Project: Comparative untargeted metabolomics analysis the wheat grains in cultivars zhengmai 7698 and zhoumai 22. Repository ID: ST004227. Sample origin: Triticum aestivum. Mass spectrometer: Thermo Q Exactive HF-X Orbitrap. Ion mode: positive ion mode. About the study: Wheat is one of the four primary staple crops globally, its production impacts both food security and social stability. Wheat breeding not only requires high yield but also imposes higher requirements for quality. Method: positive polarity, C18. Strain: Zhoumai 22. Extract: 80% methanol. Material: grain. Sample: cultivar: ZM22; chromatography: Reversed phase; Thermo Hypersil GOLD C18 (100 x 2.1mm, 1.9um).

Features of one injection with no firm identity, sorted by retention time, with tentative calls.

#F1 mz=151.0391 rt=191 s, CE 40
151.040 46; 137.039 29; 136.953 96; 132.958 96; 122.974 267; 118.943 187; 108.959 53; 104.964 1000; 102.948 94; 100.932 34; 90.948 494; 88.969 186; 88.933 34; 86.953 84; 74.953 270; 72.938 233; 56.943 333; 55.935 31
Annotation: Reads as inorganic or metal-containing ion. The spectrum may be mixed.

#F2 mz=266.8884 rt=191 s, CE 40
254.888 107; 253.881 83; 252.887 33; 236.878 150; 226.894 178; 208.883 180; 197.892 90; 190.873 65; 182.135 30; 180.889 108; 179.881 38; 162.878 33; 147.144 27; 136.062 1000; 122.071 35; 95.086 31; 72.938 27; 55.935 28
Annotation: Reads as inorganic or metal-containing ion. The spectrum may be mixed.

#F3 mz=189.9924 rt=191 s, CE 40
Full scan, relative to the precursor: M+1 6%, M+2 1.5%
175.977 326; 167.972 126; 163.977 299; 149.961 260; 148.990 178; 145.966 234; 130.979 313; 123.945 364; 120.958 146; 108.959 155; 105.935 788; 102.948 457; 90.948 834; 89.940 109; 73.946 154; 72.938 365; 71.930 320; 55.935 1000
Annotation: Reads as inorganic or metal-containing ion.

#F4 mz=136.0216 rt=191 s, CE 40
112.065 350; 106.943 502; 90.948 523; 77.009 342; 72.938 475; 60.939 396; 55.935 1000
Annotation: Reads as inorganic or metal-containing ion. The spectrum may be mixed.

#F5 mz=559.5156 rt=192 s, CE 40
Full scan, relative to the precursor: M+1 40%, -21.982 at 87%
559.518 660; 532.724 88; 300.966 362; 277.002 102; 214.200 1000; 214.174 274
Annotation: The ion is C34H68N2NaO2+. Another ion of the same compound would help confirm this. Some main peaks are unassigned, so the spectrum may be mixed.

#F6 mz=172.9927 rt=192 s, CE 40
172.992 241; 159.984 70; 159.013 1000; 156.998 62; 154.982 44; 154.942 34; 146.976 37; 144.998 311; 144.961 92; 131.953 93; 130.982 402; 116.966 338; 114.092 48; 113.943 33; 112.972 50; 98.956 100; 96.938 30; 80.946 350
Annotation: Reads as inorganic or metal-containing ion. The spectrum may be mixed.

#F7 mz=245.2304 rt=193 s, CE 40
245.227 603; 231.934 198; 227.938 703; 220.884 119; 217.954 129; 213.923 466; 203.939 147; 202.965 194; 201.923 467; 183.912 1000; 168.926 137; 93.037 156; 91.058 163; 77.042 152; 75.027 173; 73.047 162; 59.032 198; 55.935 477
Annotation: No annotation. The spectrum may be mixed.

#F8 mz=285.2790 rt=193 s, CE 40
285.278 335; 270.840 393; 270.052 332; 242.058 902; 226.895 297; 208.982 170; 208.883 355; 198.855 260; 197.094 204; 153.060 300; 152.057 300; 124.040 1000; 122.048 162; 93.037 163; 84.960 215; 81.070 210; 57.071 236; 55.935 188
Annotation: Small ions: 81.070 C6H9+. The spectrum may be mixed.

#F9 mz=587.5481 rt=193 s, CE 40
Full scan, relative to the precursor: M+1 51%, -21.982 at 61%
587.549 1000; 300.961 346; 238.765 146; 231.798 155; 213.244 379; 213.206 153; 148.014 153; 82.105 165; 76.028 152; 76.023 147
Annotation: The ion is C36H72N2NaO2+. Another ion of the same compound would help confirm this.

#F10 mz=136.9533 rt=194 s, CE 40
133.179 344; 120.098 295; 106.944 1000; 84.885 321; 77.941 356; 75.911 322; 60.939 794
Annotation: Reads as inorganic or metal-containing ion. The spectrum may be mixed.

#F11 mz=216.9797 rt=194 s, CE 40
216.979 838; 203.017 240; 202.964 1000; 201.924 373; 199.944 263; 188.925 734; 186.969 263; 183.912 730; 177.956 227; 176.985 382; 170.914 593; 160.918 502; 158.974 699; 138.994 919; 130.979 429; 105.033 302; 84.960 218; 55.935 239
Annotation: Reads as inorganic or metal-containing ion. The spectrum may be mixed.

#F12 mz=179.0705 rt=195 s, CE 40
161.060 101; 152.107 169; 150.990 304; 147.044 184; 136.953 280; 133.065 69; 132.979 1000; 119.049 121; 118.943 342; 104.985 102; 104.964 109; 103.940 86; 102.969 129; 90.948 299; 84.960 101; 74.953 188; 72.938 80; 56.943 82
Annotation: No annotation. The spectrum may be mixed.

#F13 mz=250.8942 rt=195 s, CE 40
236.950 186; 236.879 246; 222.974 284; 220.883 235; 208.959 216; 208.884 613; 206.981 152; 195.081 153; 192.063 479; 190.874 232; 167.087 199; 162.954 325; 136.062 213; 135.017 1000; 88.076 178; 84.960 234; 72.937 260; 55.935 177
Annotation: Reads as inorganic or metal-containing ion. The spectrum may be mixed.

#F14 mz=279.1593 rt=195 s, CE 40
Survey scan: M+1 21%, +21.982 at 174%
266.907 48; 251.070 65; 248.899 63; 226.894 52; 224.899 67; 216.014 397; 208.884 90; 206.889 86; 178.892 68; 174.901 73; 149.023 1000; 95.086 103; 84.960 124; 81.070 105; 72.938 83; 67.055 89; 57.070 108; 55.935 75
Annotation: Fragment formulas: 149.023 C8H5O3+, 81.070 C6H9+, 57.070 C4H9+. [M+H]+ of C16H22O4; a weak lead is Dibutyl phthalate, CCCCOC(=O)c1ccccc1C(=O)OCCCC or something close to it. Likely class: Benzene and substituted derivatives.
Ranked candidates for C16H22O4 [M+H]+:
- Dibutyl phthalate, CCCCOC(=O)c1ccccc1C(=O)OCCCC: 58%
- Diisobutyl phthalate, CC(C)COC(=O)c1ccccc1C(=O)OCC(C)C: 7%
- MEHP, CCCCC(CC)COC(=O)c1ccccc1C(=O)O: 4%
- other: 31%

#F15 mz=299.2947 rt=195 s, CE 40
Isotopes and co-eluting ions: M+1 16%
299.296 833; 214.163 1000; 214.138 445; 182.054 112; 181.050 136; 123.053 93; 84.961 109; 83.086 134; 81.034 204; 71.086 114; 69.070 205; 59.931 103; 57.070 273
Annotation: Assigned ions: 83.086 C6H11+, 69.070 C5H9+, 57.070 C4H9+. Best ion formula, uncertain: C19H39O2+.

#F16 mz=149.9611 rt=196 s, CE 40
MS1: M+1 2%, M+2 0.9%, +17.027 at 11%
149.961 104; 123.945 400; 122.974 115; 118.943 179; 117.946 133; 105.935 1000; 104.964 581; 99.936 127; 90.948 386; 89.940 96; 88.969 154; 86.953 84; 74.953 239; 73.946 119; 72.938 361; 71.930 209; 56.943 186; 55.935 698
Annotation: Reads as inorganic or metal-containing ion.

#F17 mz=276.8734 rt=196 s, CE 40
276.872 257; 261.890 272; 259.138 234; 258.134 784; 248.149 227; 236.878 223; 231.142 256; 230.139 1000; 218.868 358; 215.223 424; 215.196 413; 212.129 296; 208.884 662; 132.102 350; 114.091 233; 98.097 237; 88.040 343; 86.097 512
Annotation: Unknown. The spectrum may be mixed.

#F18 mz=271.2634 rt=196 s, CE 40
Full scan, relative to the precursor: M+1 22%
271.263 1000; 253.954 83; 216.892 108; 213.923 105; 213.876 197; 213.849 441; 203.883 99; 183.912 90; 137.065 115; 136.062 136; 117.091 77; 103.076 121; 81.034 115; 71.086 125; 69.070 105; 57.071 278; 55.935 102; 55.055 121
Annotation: Fragment formulas: 71.086 C5H11+, 57.071 C4H9+. Likely formula C17H34O2 ([M+H]+, ion C17H35O2+).

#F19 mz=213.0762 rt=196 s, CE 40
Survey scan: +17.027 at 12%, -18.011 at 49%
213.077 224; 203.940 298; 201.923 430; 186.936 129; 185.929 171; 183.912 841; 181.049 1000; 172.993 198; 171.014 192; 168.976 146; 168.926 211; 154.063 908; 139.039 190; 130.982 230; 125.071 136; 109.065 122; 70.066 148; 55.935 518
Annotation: Neutral losses: CH4O to 181.049. Small ions: 139.039 C7H7O3+, 109.065 C7H9O+, 70.066 C4H8N+.

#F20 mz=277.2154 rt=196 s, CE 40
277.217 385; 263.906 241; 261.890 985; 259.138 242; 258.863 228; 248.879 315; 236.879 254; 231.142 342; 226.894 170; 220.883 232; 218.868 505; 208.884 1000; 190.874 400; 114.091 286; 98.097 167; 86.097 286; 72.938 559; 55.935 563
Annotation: Reads as inorganic or metal-containing ion. The spectrum may be mixed.

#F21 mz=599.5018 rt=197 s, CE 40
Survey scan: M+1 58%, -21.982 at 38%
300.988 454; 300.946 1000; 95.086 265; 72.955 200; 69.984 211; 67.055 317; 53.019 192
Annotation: Reads as inorganic or metal-containing ion.

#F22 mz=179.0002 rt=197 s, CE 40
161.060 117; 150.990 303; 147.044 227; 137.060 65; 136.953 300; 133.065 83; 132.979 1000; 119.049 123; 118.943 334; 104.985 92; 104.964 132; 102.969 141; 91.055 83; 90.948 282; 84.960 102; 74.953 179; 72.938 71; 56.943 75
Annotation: Reads as inorganic or metal-containing ion. The spectrum may be mixed.

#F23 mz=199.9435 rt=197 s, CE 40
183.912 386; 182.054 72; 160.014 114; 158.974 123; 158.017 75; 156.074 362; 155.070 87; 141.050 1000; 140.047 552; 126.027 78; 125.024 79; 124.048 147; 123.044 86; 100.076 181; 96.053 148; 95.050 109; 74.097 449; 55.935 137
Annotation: No confident match or formula. The spectrum may be mixed.

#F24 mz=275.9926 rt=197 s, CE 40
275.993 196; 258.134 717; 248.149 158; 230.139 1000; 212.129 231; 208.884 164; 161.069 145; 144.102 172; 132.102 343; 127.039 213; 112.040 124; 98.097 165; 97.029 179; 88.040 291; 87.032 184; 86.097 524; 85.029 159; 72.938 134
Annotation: Reads as inorganic or metal-containing ion. A better scan would help confirm this. The spectrum may be mixed.

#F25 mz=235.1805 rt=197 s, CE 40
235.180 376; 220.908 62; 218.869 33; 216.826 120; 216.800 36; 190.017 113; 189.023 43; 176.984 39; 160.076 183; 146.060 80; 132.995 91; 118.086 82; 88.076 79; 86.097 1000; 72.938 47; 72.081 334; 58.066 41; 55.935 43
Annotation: Likely formula C14H22N2O ([M+H]+, ion C14H23N2O+). Likely class: Benzene and substituted derivatives. The spectrum may be mixed.
